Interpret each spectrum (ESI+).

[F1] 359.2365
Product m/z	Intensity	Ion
359.237	100.0	C26H31O+ (precursor)
171.080	18.5
341.305	11.5
187.148	10.0	C14H19+
301.195	8.7
95.086	7.5	C7H11+
57.071	6.8	C4H9+
341.225	6.4
267.269	6.1
109.102	5.7	C8H13+
331.243	5.6	C25H31+ (CO lost)
175.149	5.5	C13H19+
155.085	5.3	C12H11+
149.133	4.9	C11H17+
221.095	4.8
303.174	4.6
81.071	4.6	C6H9+
289.159	4.4
123.117	4.3	C9H15+
97.102	3.9	C7H13+
69.071	3.9	C5H9+
185.097	3.7	C13H13O+
201.164	3.5
83.086	3.1	C6H11+
85.102	3.1	C6H13+
121.101	3.0	C9H13+
209.096	3.0
71.086	2.9	C5H11+
223.112	2.8	C16H15O+
275.143	2.7
119.085	2.6	C9H11+
207.117	2.6	C16H15+
183.080	2.5	C13H11O+
197.097	2.4	C14H13O+
196.966	2.2
235.112	2.2	C17H15O+
Which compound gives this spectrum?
Tentative composition C26H31O+. Another ion of the same compound would help confirm this. (p = 0.59). RT 807 s.

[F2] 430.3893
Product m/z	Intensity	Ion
117.055	100.0	C5H9O3+
135.065	85.9	C5H11O4+
97.102	41.3	C7H13+
111.117	34.0	C8H15+
71.086	32.6	C5H11+
83.086	29.8	C6H11+
57.071	29.3	C4H9+
125.133	22.7	C9H17+
85.102	22.6	C6H13+
69.071	19.0	C5H9+
57.034	12.1	C3H5O+
81.071	7.6	C6H9+
302.884	6.9
99.117	6.8	C7H15+
120.912	6.7
90.927	6.5
139.148	6.1	C10H19+
70.918	6.0
153.164	5.9	C11H21+
95.132	5.6
91.880	5.2
Which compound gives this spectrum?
Tentative composition C25H52NO4+. (p = 0.68). RT 806 s.

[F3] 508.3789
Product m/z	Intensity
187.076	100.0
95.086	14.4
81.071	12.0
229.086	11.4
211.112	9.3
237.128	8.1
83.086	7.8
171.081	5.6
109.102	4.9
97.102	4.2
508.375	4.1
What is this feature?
By mass alone: 171.081 C12H11O+, 95.086 C7H11+, 83.086 C6H11+, 81.071 C6H9+. No formula scored well. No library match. RT 809 s.

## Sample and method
Sample origin: Halapricum desulfurican
Acquired on: Q Exactive
Run details: strain: HSR12-1; material: archaeal cells, intact polar lipids
Study: Lipidome of archaea From Hypersaline Lakes1
